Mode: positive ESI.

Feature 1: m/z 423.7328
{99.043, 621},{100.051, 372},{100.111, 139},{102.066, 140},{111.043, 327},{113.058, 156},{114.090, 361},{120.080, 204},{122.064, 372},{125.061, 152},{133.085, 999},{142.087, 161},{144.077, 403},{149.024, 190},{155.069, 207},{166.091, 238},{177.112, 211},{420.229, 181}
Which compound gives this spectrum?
Small ions: 125.061 C7H9O2+, 100.111 C6H14N+. Retention time: 330 s.

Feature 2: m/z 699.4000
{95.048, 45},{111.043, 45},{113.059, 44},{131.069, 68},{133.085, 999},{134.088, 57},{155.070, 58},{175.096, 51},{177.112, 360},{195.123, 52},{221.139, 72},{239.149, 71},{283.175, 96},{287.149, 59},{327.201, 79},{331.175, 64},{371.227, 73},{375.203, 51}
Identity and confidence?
Ranked ion formulas (unconfirmed): C40H59O10+, score 0.09. Retention time: 360 s.

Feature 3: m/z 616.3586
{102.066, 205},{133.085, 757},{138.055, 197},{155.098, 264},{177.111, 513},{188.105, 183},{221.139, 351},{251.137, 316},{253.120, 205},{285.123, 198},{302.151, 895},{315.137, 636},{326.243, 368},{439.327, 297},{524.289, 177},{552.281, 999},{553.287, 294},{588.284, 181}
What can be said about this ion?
Ranked ion formulas (unconfirmed): C31H55NO9P+, score 0.13. Retention time: 410 s.

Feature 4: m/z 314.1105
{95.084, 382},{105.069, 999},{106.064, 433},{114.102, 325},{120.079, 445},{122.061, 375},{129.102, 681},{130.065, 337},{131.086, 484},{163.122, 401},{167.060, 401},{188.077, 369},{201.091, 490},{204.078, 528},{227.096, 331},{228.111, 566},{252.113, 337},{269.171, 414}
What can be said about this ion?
Ranked ion formulas (unconfirmed): C16H16N3O4+, score 0.40. Neutral losses: C3H2O3 to 228.111. Retention time: 330 s.

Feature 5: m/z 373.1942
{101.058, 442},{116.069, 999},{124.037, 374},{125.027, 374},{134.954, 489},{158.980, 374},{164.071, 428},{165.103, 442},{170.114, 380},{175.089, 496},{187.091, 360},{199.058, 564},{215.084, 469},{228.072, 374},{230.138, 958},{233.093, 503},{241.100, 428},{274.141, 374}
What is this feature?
Tentative composition C17H29N2O7+. This ion alone may not settle the call. (p = 0.90). Retention time: 120 s.

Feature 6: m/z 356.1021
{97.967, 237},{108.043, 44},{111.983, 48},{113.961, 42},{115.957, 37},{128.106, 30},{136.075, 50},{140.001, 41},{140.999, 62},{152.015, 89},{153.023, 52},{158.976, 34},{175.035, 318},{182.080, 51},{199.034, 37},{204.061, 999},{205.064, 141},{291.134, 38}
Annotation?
Unknown. Retention time: 106 s.

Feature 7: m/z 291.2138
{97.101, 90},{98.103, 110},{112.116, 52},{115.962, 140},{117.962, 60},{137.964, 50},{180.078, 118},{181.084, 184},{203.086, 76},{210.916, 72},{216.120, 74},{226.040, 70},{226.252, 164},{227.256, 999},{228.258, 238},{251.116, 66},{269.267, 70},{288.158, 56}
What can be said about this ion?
Small ions: 97.101 C7H13+. Retention time: 668 s.

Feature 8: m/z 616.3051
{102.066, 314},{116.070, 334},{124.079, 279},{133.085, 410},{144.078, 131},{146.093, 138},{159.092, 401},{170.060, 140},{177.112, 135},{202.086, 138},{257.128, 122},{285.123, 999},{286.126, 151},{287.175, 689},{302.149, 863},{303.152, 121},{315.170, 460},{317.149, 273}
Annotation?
Peaks explained: 202.086 C12H12NO2+, 170.060 C11H8NO+, 159.092 C10H11N2+, 144.078 C10H10N+, 116.070 C5H10NO2+, 102.066 C3H8N3O+. Ion C34H42N5O6+, likely [M+H]+ of C34H41N5O6; structure open. Likely class: Peptidomimetics. (p = 0.82). Retention time: 520 s.

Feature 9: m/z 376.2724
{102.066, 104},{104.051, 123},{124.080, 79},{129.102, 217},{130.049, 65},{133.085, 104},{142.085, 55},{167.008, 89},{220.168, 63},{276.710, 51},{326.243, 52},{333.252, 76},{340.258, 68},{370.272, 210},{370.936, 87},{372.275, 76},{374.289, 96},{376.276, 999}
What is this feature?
Unknown. Retention time: 362 s.

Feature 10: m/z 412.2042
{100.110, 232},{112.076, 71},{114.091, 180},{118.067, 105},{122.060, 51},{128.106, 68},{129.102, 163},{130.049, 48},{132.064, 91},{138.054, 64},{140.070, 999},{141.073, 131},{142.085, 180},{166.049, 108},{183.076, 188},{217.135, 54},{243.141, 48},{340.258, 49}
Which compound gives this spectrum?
Small ions: 132.064 C5H10NO3+, 100.110 C6H14N+. Retention time: 366 s.

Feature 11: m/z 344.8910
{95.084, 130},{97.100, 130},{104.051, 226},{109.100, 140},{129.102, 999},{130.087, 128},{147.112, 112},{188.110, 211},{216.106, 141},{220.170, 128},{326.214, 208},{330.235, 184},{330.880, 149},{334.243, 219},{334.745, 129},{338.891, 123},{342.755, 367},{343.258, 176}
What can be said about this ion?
Small ions: 97.100 C7H13+. Retention time: 411 s.

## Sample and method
Source: Photorhabdus or Xenorhabdus
Instrument: impact
Preparation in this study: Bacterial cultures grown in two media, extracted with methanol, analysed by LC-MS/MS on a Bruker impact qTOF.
Extract: methanol
Method: Bruker impact qTOF LC-MS/MS
Material: bacterial culture extract
Dataset: PhotoXeno Thai screen
Keywords: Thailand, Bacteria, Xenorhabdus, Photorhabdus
